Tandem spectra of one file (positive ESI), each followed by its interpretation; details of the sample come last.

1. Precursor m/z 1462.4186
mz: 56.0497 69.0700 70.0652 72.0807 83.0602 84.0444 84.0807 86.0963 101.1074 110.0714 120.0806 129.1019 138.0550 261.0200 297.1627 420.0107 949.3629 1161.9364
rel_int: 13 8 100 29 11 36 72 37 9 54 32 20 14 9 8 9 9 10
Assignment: Small ions: 138.0550 C7H8NO2+, 129.1019 C6H13N2O+, 110.0714 C5H8N3+, 101.1074 C5H13N2+, 86.0963 C5H12N+, 84.0807 C5H10N+, 84.0444 C4H6NO+, 83.0602 C4H7N2+, 72.0807 C4H10N+, 70.0652 C4H8N+, 69.0700 C5H9+, 56.0497 C3H6N+. Formula: undetermined. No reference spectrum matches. tR 5.0 min.

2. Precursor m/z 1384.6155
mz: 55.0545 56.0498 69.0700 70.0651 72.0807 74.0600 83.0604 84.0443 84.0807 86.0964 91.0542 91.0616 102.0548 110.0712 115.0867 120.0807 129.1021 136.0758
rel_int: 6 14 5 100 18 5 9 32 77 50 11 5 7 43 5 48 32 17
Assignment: Small ions: 129.1021 C6H13N2O+, 115.0867 C5H11N2O+, 110.0712 C5H8N3+, 102.0548 C4H8NO2+, 91.0542 C7H7+, 86.0964 C5H12N+, 84.0807 C5H10N+, 84.0443 C4H6NO+, 83.0604 C4H7N2+, 74.0600 C3H8NO+, 72.0807 C4H10N+, 70.0651 C4H8N+, 69.0700 C5H9+, 56.0498 C3H6N+, 55.0545 C4H7+. Formula: undetermined. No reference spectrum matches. tR 5.0 min.

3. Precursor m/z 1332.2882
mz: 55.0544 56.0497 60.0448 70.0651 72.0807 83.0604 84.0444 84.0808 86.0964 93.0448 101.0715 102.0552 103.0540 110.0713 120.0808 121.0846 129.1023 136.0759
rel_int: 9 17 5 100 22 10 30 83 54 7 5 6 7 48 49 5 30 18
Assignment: Small ions: 129.1023 C6H13N2O+, 110.0713 C5H8N3+, 103.0540 C8H7+, 102.0552 C4H8NO2+, 93.0448 C5H5N2+, 86.0964 C5H12N+, 84.0808 C5H10N+, 84.0444 C4H6NO+, 83.0604 C4H7N2+, 72.0807 C4H10N+, 70.0651 C4H8N+, 56.0497 C3H6N+, 55.0544 C4H7+. Formula: undetermined. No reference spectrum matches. tR 5.0 min.

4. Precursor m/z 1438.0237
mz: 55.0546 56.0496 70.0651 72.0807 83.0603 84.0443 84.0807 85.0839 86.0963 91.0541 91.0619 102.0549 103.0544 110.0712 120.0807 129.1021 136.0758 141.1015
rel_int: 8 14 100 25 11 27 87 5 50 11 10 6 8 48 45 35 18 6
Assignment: Small ions: 129.1021 C6H13N2O+, 110.0712 C5H8N3+, 103.0544 C8H7+, 102.0549 C4H8NO2+, 91.0541 C7H7+, 86.0963 C5H12N+, 84.0807 C5H10N+, 84.0443 C4H6NO+, 83.0603 C4H7N2+, 72.0807 C4H10N+, 70.0651 C4H8N+, 56.0496 C3H6N+, 55.0546 C4H7+. Formula: undetermined. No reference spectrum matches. tR 5.0 min.

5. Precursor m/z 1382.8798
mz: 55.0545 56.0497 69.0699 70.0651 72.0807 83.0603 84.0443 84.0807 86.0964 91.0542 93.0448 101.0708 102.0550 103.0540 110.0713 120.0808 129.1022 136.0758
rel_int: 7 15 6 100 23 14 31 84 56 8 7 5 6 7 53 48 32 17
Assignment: Small ions: 129.1022 C6H13N2O+, 110.0713 C5H8N3+, 103.0540 C8H7+, 102.0550 C4H8NO2+, 101.0708 C4H9N2O+, 93.0448 C5H5N2+, 91.0542 C7H7+, 86.0964 C5H12N+, 84.0807 C5H10N+, 84.0443 C4H6NO+, 83.0603 C4H7N2+, 72.0807 C4H10N+, 70.0651 C4H8N+, 69.0699 C5H9+, 56.0497 C3H6N+, 55.0545 C4H7+. Formula: undetermined. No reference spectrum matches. tR 5.0 min.

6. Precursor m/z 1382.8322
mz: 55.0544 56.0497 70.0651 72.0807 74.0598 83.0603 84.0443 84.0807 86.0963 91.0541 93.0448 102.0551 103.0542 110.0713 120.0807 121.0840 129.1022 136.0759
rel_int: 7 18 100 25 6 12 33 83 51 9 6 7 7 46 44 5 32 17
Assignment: Small ions: 129.1022 C6H13N2O+, 110.0713 C5H8N3+, 103.0542 C8H7+, 102.0551 C4H8NO2+, 93.0448 C5H5N2+, 91.0541 C7H7+, 86.0963 C5H12N+, 84.0807 C5H10N+, 84.0443 C4H6NO+, 83.0603 C4H7N2+, 74.0598 C3H8NO+, 72.0807 C4H10N+, 70.0651 C4H8N+, 56.0497 C3H6N+, 55.0544 C4H7+. Formula: undetermined. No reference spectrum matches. tR 5.0 min.

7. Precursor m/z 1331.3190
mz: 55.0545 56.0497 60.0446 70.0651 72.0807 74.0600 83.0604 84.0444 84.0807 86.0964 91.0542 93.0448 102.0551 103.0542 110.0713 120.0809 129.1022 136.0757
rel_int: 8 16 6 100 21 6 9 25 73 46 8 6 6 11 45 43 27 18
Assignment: Small ions: 129.1022 C6H13N2O+, 110.0713 C5H8N3+, 103.0542 C8H7+, 102.0551 C4H8NO2+, 93.0448 C5H5N2+, 91.0542 C7H7+, 86.0964 C5H12N+, 84.0807 C5H10N+, 84.0444 C4H6NO+, 83.0604 C4H7N2+, 74.0600 C3H8NO+, 72.0807 C4H10N+, 70.0651 C4H8N+, 60.0446 C2H6NO+, 56.0497 C3H6N+, 55.0545 C4H7+. Formula: undetermined. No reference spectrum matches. tR 5.0 min.

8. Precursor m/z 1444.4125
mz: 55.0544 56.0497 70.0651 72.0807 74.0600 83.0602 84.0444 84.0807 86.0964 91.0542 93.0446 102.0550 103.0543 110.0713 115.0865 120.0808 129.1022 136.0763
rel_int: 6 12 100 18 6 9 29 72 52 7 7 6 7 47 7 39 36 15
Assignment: Small ions: 129.1022 C6H13N2O+, 115.0865 C5H11N2O+, 110.0713 C5H8N3+, 103.0543 C8H7+, 102.0550 C4H8NO2+, 93.0446 C5H5N2+, 91.0542 C7H7+, 86.0964 C5H12N+, 84.0807 C5H10N+, 84.0444 C4H6NO+, 83.0602 C4H7N2+, 74.0600 C3H8NO+, 72.0807 C4H10N+, 70.0651 C4H8N+, 56.0497 C3H6N+, 55.0544 C4H7+. Formula: undetermined. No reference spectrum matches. tR 5.0 min.

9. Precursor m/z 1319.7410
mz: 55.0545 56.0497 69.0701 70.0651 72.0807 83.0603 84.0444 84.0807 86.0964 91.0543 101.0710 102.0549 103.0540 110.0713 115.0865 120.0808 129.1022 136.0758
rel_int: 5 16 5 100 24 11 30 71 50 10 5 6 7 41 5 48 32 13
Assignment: Small ions: 129.1022 C6H13N2O+, 115.0865 C5H11N2O+, 110.0713 C5H8N3+, 103.0540 C8H7+, 102.0549 C4H8NO2+, 91.0543 C7H7+, 86.0964 C5H12N+, 84.0807 C5H10N+, 84.0444 C4H6NO+, 83.0603 C4H7N2+, 72.0807 C4H10N+, 70.0651 C4H8N+, 69.0701 C5H9+, 56.0497 C3H6N+, 55.0545 C4H7+. Formula: undetermined. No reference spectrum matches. tR 5.0 min.

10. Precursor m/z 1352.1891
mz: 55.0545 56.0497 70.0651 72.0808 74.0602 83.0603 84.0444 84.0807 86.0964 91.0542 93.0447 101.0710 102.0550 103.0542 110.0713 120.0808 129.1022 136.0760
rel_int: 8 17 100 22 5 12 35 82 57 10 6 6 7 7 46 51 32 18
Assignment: Small ions: 129.1022 C6H13N2O+, 110.0713 C5H8N3+, 103.0542 C8H7+, 102.0550 C4H8NO2+, 101.0710 C4H9N2O+, 93.0447 C5H5N2+, 91.0542 C7H7+, 86.0964 C5H12N+, 84.0807 C5H10N+, 84.0444 C4H6NO+, 83.0603 C4H7N2+, 74.0602 C3H8NO+, 72.0808 C4H10N+, 70.0651 C4H8N+, 56.0497 C3H6N+, 55.0545 C4H7+. Formula: undetermined. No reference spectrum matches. tR 5.1 min.

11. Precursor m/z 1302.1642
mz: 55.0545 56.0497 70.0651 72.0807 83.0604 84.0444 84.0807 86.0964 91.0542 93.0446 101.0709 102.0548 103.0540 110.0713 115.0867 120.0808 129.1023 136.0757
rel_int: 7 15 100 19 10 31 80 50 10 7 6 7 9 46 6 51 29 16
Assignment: Small ions: 129.1023 C6H13N2O+, 115.0867 C5H11N2O+, 110.0713 C5H8N3+, 103.0540 C8H7+, 102.0548 C4H8NO2+, 101.0709 C4H9N2O+, 93.0446 C5H5N2+, 91.0542 C7H7+, 86.0964 C5H12N+, 84.0807 C5H10N+, 84.0444 C4H6NO+, 83.0604 C4H7N2+, 72.0807 C4H10N+, 70.0651 C4H8N+, 56.0497 C3H6N+, 55.0545 C4H7+. Formula: undetermined. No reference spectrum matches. tR 5.1 min.

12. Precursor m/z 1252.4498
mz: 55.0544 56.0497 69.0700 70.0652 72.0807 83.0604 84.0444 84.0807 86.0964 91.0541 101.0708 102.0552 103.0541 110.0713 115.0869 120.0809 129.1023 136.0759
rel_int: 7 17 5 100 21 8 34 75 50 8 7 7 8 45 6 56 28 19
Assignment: Small ions: 129.1023 C6H13N2O+, 115.0869 C5H11N2O+, 110.0713 C5H8N3+, 103.0541 C8H7+, 102.0552 C4H8NO2+, 101.0708 C4H9N2O+, 91.0541 C7H7+, 86.0964 C5H12N+, 84.0807 C5H10N+, 84.0444 C4H6NO+, 83.0604 C4H7N2+, 72.0807 C4H10N+, 70.0652 C4H8N+, 69.0700 C5H9+, 56.0497 C3H6N+, 55.0544 C4H7+. Formula: undetermined. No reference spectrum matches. tR 5.1 min.

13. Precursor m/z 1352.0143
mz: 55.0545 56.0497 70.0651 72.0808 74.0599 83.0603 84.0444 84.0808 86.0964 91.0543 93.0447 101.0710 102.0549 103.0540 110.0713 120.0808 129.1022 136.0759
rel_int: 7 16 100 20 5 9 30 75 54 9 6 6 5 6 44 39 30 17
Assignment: Small ions: 129.1022 C6H13N2O+, 110.0713 C5H8N3+, 103.0540 C8H7+, 102.0549 C4H8NO2+, 101.0710 C4H9N2O+, 93.0447 C5H5N2+, 91.0543 C7H7+, 86.0964 C5H12N+, 84.0808 C5H10N+, 84.0444 C4H6NO+, 83.0603 C4H7N2+, 74.0599 C3H8NO+, 72.0808 C4H10N+, 70.0651 C4H8N+, 56.0497 C3H6N+, 55.0545 C4H7+. Formula: undetermined. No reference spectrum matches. tR 5.1 min.

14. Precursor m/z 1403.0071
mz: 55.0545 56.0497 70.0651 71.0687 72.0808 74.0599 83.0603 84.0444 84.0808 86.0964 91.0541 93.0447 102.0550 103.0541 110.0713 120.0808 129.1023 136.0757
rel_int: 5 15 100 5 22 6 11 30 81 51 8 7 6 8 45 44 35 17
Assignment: Small ions: 129.1023 C6H13N2O+, 110.0713 C5H8N3+, 103.0541 C8H7+, 102.0550 C4H8NO2+, 93.0447 C5H5N2+, 91.0541 C7H7+, 86.0964 C5H12N+, 84.0808 C5H10N+, 84.0444 C4H6NO+, 83.0603 C4H7N2+, 74.0599 C3H8NO+, 72.0808 C4H10N+, 70.0651 C4H8N+, 56.0497 C3H6N+, 55.0545 C4H7+. Formula: undetermined. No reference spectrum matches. tR 5.1 min.

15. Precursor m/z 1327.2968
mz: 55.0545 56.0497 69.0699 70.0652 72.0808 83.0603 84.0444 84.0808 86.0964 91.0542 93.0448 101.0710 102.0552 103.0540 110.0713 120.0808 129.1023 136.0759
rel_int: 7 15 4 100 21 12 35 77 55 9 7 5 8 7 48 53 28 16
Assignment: Small ions: 129.1023 C6H13N2O+, 110.0713 C5H8N3+, 103.0540 C8H7+, 102.0552 C4H8NO2+, 93.0448 C5H5N2+, 91.0542 C7H7+, 86.0964 C5H12N+, 84.0808 C5H10N+, 84.0444 C4H6NO+, 83.0603 C4H7N2+, 72.0808 C4H10N+, 70.0652 C4H8N+, 56.0497 C3H6N+, 55.0545 C4H7+. Formula: undetermined. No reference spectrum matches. tR 5.1 min.

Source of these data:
Organism: Mus musculus
Mass spectrometer: Q Exactive
Preparation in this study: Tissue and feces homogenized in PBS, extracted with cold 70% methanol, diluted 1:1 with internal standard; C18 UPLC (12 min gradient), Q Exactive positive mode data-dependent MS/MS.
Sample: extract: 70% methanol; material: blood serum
Study: BAAT knockout mouse metabolome
Repository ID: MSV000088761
